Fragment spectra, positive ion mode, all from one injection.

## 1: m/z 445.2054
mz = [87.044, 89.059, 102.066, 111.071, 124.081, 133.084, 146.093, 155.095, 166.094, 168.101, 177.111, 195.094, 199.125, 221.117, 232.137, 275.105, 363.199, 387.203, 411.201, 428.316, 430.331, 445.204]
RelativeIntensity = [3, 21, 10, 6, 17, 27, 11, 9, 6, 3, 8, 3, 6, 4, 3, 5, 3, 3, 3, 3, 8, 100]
Low-mass fragments fit 89.059 C4H9O2+, 87.044 C4H7O2+. Commonly read as 89.059 (polyethylene glycol unit), though other structures fit. It comes off at 3.8 min.

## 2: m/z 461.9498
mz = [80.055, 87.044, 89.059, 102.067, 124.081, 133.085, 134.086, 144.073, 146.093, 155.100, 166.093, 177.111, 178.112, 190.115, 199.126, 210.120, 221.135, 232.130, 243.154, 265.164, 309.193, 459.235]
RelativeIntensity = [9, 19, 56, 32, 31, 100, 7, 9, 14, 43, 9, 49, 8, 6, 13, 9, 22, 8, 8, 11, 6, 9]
Low-mass fragments fit 89.059 C4H9O2+, 87.044 C4H7O2+. Commonly read as 89.059 (polyethylene glycol unit), though other structures fit. It comes off at 3.8 min.

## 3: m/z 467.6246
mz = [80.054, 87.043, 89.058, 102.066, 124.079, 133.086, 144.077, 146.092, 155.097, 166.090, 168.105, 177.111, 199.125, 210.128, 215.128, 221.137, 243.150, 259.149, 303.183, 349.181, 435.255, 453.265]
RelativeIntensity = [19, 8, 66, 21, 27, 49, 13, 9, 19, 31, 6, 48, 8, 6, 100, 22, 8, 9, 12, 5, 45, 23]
Low-mass fragments fit 133.086 C6H13O3+, 87.043 C4H7O2+. Commonly read as 133.086 (polyethylene glycol unit), though other structures fit. It comes off at 3.8 min.

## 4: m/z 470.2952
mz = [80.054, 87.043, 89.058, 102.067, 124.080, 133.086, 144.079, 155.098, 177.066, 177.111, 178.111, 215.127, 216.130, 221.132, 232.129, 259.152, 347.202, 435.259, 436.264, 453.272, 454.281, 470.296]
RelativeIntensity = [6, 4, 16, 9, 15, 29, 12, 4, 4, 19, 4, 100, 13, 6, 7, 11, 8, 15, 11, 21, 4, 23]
C21H44NO10+; most likely C21H40O10 as [M+NH4]+. No structure assigned. This scan alone may not settle the call. It comes off at 3.8 min.
Peaks:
m/z 87.043 C4H7O2+
m/z 133.086 C6H13O3+
m/z 215.127 C11H19O4+
m/z 221.132 C17H17+
m/z 435.259 C21H39O9+ (loss of H2O + NH3)
m/z 470.296 C21H44NO10+ precursor
Chance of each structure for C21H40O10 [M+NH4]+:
O=C(O)CCCCCCCC(=O)OCCOCCOCCOCCOCCOCCO (in silico), p=0.14
not listed, p=0.86

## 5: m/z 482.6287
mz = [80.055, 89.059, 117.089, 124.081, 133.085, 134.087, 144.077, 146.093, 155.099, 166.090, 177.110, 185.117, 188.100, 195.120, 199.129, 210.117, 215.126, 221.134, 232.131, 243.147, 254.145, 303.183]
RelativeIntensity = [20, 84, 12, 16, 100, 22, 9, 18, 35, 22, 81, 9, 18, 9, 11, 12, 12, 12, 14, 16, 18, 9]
Low-mass fragments fit 89.059 C4H9O2+. Commonly read as 89.059 (polyethylene glycol unit), though other structures fit. It comes off at 3.8 min.

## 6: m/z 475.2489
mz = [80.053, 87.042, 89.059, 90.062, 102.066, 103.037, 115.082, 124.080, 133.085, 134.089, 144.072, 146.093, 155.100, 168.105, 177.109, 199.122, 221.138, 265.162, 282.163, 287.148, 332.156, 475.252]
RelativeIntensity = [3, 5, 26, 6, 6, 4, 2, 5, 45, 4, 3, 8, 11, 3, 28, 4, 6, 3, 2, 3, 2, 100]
Low-mass fragments fit 102.066 C3H8N3O+, 89.059 C4H9O2+. Commonly read as 89.059 (polyethylene glycol unit), though other structures fit. It comes off at 3.8 min.

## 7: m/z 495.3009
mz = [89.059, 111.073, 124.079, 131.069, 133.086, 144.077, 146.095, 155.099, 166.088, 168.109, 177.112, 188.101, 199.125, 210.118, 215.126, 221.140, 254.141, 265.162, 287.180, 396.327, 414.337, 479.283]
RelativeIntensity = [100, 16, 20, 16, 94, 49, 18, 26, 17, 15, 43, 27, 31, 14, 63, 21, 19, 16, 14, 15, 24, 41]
Low-mass fragments fit 133.086 C6H13O3+, 89.059 C4H9O2+. Commonly read as 133.086 (polyethylene glycol unit), 89.059 (polyethylene glycol unit), though other structures fit. It comes off at 3.8 min.

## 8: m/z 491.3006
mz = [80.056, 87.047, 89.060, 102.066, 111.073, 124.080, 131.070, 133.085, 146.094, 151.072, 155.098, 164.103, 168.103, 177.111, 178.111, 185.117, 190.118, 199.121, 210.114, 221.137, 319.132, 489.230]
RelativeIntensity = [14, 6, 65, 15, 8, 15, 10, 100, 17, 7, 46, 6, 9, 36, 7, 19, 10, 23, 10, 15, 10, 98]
Best ion formula, uncertain: C28H43O7+. Another ion of the same compound would help confirm this. It comes off at 3.8 min.
Peaks:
m/z 131.070 C6H11O3+
m/z 185.117 C10H17O3+

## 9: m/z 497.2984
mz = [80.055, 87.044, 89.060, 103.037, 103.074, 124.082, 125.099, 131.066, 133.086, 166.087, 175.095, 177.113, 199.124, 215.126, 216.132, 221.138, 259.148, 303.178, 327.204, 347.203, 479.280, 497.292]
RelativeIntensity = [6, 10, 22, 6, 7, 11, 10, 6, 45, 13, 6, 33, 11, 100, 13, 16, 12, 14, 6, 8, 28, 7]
Low-mass fragments fit 133.086 C6H13O3+, 89.060 C4H9O2+, 87.044 C4H7O2+. Commonly read as 133.086 (polyethylene glycol unit), 89.060 (polyethylene glycol unit), though other structures fit. It comes off at 3.8 min.

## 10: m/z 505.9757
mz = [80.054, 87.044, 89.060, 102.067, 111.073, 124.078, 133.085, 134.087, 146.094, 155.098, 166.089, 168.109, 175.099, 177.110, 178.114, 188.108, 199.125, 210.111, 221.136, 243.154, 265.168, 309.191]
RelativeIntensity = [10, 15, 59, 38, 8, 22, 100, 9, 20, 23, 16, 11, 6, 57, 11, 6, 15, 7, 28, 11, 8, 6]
Low-mass fragments fit 89.060 C4H9O2+, 87.044 C4H7O2+. Commonly read as 89.060 (polyethylene glycol unit), though other structures fit. It comes off at 3.9 min.

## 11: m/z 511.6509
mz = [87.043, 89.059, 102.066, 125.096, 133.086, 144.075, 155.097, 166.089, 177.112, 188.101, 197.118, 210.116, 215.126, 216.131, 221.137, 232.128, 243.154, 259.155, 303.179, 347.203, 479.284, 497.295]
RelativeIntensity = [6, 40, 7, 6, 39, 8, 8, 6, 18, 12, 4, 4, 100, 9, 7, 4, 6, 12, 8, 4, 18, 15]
Low-mass fragments fit 125.096 C8H13O+, 102.066 C3H8N3O+, 89.059 C4H9O2+. Commonly read as 89.059 (polyethylene glycol unit), though other structures fit. It comes off at 3.9 min.

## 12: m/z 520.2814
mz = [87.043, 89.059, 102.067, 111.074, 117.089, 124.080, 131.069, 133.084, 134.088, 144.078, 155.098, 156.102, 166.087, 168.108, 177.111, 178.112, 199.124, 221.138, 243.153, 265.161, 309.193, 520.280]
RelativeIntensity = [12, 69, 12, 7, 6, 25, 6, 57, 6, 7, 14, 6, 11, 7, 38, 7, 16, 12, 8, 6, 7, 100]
Low-mass fragments fit 166.087 C9H12NO2+, 89.059 C4H9O2+, 87.043 C4H7O2+. Commonly read as 89.059 (polyethylene glycol unit), though other structures fit. It comes off at 3.9 min.

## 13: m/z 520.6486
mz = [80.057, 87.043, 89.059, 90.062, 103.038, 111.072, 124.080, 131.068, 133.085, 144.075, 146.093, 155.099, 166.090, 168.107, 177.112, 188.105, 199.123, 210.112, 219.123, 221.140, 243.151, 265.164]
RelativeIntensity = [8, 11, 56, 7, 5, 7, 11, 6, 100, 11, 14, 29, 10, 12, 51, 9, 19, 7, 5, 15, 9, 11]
Low-mass fragments fit 103.038 C4H7O3+, 89.059 C4H9O2+, 87.043 C4H7O2+. Commonly read as 89.059 (polyethylene glycol unit), though other structures fit. It comes off at 3.9 min.

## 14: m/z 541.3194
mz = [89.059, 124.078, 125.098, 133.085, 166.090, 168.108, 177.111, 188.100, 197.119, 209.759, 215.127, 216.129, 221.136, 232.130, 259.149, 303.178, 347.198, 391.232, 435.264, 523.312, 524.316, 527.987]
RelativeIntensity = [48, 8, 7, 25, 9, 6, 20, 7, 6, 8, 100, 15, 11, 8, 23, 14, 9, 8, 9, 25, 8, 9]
Best ion formula, uncertain: C25H49O12+. It comes off at 3.9 min.
Peaks:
m/z 89.059 C4H9O2+
m/z 133.085 C6H13O3+
m/z 215.127 C11H19O4+
m/z 303.178 C15H27O6+
m/z 391.232 C19H35O8+ (loss of C6H14O4)
m/z 523.312 C25H47O11+ (loss of H2O)
Chance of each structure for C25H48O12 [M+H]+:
O=C(O)CCCCCCCC(=O)OCCOCCOCCOCCOCCOCCOCCOCCO (in silico), p=0.17
not listed, p=0.83

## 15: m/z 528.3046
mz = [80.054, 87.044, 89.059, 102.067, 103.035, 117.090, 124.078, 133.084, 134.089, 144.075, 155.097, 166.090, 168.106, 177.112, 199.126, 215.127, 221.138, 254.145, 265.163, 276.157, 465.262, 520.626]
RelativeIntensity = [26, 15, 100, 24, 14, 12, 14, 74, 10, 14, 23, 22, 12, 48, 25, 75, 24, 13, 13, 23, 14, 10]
Low-mass fragments fit 89.059 C4H9O2+, 87.044 C4H7O2+. Commonly read as 89.059 (polyethylene glycol unit), though other structures fit. It comes off at 3.9 min.

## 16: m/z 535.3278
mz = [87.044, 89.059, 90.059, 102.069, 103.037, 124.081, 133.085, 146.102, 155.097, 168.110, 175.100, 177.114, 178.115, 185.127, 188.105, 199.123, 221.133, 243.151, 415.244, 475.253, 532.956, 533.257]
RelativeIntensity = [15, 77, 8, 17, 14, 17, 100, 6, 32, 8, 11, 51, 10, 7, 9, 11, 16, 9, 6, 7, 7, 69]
Best ion formula, uncertain: C30H47O8+. This scan alone may not settle the call. It comes off at 3.9 min.

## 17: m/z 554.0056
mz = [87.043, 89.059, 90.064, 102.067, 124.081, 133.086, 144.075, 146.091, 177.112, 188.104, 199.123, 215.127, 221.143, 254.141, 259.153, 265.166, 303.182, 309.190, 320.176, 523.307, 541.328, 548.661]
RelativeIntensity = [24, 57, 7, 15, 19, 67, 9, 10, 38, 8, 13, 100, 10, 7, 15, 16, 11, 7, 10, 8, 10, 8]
Low-mass fragments fit 146.091 C5H12N3O2+, 133.086 C6H13O3+, 89.059 C4H9O2+, 87.043 C4H7O2+. Commonly read as 133.086 (polyethylene glycol unit), 89.059 (polyethylene glycol unit), though other structures fit. It comes off at 3.9 min.

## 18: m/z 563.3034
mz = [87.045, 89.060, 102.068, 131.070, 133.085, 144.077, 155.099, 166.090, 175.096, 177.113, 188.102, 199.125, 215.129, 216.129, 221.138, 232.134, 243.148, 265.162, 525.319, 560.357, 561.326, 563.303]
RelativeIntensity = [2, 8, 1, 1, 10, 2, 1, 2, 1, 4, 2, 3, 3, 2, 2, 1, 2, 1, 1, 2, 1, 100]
C25H48NaO12+; most likely C25H48O12 as [M+Na]+. No structure assigned. Another ion of the same compound would help confirm this. It comes off at 3.9 min.
Peaks:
m/z 87.045 C4H7O2+
m/z 89.060 C4H9O2+
m/z 131.070 C6H11O3+
m/z 133.085 C6H13O3+
m/z 175.096 C8H15O4+
m/z 221.138 C10H21O5+
m/z 563.303 C25H48NaO12+ precursor

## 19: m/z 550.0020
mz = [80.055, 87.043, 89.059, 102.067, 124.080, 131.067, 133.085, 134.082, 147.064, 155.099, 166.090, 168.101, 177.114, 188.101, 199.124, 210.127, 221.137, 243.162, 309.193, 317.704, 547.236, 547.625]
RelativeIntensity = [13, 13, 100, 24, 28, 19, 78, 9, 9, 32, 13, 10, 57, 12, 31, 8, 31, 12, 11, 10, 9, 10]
Low-mass fragments fit 89.059 C4H9O2+. Commonly read as 89.059 (polyethylene glycol unit), though other structures fit. It comes off at 3.9 min.

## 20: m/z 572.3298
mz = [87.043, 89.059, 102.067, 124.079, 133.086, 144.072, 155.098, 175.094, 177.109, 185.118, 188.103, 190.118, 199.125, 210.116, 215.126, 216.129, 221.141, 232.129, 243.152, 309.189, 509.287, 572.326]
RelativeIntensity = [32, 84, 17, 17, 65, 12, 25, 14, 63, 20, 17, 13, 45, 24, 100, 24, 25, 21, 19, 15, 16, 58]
Low-mass fragments fit 133.086 C6H13O3+, 89.059 C4H9O2+. Commonly read as 133.086 (polyethylene glycol unit), 89.059 (polyethylene glycol unit), though other structures fit. It comes off at 3.9 min.

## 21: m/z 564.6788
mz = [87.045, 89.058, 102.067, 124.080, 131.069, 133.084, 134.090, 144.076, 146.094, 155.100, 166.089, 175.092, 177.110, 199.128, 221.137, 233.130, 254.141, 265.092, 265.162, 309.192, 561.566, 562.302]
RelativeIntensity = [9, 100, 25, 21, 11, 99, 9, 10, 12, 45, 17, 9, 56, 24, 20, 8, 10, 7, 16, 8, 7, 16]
Low-mass fragments fit 144.076 C5H10N3O2+. It comes off at 3.9 min.

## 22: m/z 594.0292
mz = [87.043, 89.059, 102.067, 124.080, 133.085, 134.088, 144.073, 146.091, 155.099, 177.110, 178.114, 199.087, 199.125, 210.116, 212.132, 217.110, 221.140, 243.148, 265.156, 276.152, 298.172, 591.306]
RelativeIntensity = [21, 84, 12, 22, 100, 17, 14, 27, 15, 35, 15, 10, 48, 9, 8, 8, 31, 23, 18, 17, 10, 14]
Low-mass fragments fit 146.091 C5H12N3O2+, 89.059 C4H9O2+. Commonly read as 89.059 (polyethylene glycol unit), though other structures fit. It comes off at 4.0 min.

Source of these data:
Species: Homo sapiens
Mass spectrometer: maXis impact HD
Preparation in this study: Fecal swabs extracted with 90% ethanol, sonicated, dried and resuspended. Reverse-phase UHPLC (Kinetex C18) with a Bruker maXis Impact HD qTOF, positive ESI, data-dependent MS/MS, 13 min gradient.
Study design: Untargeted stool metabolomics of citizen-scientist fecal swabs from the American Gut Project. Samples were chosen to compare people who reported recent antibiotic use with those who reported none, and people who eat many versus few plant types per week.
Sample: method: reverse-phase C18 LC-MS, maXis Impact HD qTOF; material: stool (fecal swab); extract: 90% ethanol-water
Title: American Gut Phase 1 - Metabolomics
Keywords: human, stool, fecal, metabolome
MassIVE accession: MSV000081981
